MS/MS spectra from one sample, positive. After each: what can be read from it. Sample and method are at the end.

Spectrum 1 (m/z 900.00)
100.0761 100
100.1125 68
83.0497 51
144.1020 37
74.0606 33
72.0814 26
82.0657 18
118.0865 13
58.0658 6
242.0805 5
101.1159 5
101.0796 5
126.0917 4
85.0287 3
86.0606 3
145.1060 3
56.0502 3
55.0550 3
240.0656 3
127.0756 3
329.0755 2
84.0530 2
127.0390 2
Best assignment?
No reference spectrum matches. Formula: undetermined. Small ions: 100.1125 C6H14N+, 100.0761 C5H10NO+, 83.0497 C5H7O+. Elutes at 2.0 min.

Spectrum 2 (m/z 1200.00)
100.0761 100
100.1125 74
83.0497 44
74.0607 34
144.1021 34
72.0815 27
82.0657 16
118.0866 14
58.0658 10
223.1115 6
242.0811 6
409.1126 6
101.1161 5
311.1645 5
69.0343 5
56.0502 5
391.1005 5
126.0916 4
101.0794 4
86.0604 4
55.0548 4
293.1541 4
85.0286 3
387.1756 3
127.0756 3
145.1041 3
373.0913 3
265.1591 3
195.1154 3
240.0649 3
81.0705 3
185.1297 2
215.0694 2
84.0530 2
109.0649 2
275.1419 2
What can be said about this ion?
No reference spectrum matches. Formula: undetermined. Small ions: 100.1125 C6H14N+, 100.0761 C5H10NO+, 83.0497 C5H7O+. Elutes at 2.0 min.

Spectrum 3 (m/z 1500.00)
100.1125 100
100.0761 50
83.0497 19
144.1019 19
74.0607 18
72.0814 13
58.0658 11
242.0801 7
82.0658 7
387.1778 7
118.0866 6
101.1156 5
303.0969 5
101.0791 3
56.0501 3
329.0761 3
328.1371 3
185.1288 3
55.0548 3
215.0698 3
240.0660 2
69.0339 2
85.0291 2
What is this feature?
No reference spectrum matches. Formula: undetermined. Small ions: 100.1125 C6H14N+, 100.0761 C5H10NO+, 83.0497 C5H7O+. Elutes at 2.0 min.

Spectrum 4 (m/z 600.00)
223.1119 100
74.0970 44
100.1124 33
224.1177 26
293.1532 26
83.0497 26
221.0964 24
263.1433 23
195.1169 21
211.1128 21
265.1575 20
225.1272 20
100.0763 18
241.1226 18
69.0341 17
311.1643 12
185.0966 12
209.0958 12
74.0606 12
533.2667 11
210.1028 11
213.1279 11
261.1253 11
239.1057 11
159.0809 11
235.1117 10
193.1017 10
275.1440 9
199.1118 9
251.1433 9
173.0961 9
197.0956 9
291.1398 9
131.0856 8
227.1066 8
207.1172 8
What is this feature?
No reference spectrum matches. Formula: undetermined. Small ions: 100.1124 C6H14N+, 83.0497 C5H7O+, 74.0970 C4H12N+. Elutes at 2.1 min.

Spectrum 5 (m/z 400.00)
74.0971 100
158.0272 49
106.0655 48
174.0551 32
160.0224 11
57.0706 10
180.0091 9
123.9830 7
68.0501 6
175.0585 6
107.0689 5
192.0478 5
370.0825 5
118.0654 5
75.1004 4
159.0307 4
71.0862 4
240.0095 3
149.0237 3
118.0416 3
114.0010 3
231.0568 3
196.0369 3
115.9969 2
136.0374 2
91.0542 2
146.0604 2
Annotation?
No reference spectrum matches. Formula: undetermined. Small ions: 106.0655 C7H8N+, 74.0971 C4H12N+, 68.0501 C4H6N+. Elutes at 2.4 min.

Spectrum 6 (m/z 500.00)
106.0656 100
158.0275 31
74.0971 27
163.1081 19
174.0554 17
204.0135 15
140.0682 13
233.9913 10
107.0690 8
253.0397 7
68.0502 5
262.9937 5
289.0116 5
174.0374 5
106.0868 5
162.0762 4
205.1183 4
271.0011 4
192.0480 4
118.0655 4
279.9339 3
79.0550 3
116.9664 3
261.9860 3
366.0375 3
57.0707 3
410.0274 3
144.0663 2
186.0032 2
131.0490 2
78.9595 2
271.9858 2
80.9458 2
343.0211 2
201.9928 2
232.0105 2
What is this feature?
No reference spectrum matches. Formula: undetermined. Small ions: 163.1081 C6H15N2O3+, 106.0656 C7H8N+, 74.0971 C4H12N+. Elutes at 2.4 min.

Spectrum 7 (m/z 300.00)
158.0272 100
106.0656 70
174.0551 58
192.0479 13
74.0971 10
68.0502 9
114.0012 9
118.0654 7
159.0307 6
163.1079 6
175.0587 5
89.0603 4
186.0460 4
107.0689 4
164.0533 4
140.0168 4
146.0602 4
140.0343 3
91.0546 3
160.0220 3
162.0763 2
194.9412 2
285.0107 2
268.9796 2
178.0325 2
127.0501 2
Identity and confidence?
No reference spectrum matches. Formula: undetermined. Small ions: 74.0971 C4H12N+. Elutes at 2.4 min.

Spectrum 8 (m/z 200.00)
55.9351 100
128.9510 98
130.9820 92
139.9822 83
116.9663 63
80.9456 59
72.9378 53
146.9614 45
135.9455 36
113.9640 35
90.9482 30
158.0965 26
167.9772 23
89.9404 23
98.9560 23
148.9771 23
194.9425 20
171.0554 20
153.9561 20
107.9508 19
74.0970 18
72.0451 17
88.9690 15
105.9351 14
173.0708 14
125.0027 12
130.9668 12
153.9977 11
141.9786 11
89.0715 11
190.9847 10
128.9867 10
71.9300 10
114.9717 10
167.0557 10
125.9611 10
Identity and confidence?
Likely inorganic or metal-containing ion. Confidence 0.80. Elutes at 2.4 min.

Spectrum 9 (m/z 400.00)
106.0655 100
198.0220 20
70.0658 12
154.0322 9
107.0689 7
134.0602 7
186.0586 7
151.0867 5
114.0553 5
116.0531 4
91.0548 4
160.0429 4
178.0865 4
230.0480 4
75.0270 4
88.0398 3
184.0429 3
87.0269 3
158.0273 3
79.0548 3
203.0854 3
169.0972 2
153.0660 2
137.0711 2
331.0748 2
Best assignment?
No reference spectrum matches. Formula: undetermined. Small ions: 151.0867 C8H11N2O+, 106.0655 C7H8N+, 70.0658 C4H8N+. Elutes at 2.9 min.

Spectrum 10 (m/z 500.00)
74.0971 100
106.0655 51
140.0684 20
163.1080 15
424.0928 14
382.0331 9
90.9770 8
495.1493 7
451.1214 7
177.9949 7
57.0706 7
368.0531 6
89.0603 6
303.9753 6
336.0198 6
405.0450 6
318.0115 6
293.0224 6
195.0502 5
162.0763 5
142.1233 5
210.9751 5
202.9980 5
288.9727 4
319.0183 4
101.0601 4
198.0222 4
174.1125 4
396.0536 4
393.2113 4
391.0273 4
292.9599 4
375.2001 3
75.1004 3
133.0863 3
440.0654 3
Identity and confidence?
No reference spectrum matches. Formula: undetermined. Small ions: 163.1080 C6H15N2O3+, 106.0655 C7H8N+, 74.0971 C4H12N+. Elutes at 2.9 min.

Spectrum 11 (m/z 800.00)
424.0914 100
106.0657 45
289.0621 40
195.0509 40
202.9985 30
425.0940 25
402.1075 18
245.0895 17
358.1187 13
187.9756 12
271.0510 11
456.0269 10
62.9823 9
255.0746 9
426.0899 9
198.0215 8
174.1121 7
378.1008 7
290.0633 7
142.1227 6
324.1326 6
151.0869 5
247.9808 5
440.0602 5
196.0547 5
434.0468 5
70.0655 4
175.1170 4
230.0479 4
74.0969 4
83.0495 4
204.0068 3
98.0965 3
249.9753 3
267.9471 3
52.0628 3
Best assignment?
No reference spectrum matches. Formula: undetermined. Small ions: 151.0869 C8H11N2O+, 142.1227 C8H16NO+, 106.0657 C7H8N+. Elutes at 3.0 min.

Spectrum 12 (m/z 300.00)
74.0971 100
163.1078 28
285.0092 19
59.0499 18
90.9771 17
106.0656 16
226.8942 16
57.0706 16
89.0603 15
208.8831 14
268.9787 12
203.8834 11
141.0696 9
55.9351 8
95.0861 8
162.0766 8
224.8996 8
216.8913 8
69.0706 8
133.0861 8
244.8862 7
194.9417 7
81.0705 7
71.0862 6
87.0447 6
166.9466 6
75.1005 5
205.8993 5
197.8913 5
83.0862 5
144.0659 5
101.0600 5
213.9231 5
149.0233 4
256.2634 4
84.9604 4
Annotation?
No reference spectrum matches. Formula: undetermined. Small ions: 95.0861 C7H11+, 89.0603 C4H9O2+, 74.0971 C4H12N+. Elutes at 3.1 min.

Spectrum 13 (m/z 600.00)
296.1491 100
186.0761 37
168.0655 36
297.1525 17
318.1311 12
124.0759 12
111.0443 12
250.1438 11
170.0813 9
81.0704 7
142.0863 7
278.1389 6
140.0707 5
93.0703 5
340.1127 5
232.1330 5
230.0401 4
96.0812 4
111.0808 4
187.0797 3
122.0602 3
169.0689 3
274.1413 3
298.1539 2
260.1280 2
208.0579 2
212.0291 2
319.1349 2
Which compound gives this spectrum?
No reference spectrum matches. Formula: undetermined. Small ions: 168.0655 C8H10NO3+, 124.0759 C7H10NO+, 111.0443 C6H7O2+. Elutes at 3.3 min.

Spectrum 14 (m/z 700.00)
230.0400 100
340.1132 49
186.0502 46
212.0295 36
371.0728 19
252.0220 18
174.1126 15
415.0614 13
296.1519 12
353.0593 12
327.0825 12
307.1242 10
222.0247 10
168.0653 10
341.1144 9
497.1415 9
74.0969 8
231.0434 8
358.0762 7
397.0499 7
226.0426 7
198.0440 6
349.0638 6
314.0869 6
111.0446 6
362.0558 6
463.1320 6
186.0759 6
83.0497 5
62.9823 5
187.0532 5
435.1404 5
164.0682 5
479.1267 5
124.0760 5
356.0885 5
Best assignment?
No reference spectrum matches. Formula: undetermined. Small ions: 174.1126 C8H16NO3+, 111.0446 C6H7O2+, 74.0969 C4H12N+. Elutes at 3.3 min.

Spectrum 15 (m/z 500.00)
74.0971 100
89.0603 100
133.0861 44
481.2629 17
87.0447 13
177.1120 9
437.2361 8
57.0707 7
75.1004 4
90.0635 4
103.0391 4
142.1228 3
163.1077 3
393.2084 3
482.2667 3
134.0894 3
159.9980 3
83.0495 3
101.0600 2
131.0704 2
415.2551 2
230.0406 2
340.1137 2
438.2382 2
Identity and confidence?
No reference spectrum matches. Formula: undetermined. Small ions: 133.0861 C6H13O3+, 89.0603 C4H9O2+, 74.0971 C4H12N+. Commonly read as 133.0861 (polyethylene glycol unit), 89.0603 (polyethylene glycol unit), though other structures fit. Elutes at 3.3 min.

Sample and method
Instrument: Q Exactive HF
Preparation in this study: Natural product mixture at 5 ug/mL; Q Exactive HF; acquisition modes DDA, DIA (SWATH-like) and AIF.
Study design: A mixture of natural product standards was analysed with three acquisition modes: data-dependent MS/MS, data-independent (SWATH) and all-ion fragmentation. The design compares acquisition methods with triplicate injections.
Material: mixture of natural product standards
Dose: 5 ug/mL
Run type: standard
Method: data-independent acquisition (DIA/SWATH), Q Exactive HF
Dataset: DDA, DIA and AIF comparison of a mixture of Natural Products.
